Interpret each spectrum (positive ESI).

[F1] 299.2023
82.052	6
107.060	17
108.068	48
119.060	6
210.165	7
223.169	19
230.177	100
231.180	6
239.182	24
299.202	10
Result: Losses from the precursor: C2H4O2 to 239.182. Eluted at 6.1 min.

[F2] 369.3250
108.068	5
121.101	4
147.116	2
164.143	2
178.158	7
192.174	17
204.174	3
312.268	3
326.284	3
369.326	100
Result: Ion C25H41N2+, likely [M+H]+ of C25H40N2; structure open. Estimated probability 0.74. Eluted at 6.1 min.
Peaks:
  m/z 121.101 C9H13+
  m/z 147.116 C11H15+
  m/z 164.143 C11H18N+
  m/z 178.158 C12H20N+
  m/z 192.174 C13H22N+
  m/z 204.174 C14H22N+
  m/z 312.268 C22H34N+ (loss of C3H7N)
  m/z 326.284 C23H36N+ (loss of C2H5N)
  m/z 369.326 C25H41N2+ precursor
Ranked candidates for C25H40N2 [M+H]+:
  Haliclonadiamine, C1=CC2C(CC3CCCCC32)NCCCNC2CC3CCCCC3C2C=C1 0.13
  none of these 0.87

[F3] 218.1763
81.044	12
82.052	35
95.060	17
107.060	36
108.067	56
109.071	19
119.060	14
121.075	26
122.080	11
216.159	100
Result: No annotation. Eluted at 6.3 min.

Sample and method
Source: Spongionella (sponge)
Sample: material: frozen sponge tissue; extract: dichloromethane-methanol (1:1); setting: Solomon Islands; method: C18 reversed phase, positive ESI, Bruker ImpactII Qq-TOF
Dataset: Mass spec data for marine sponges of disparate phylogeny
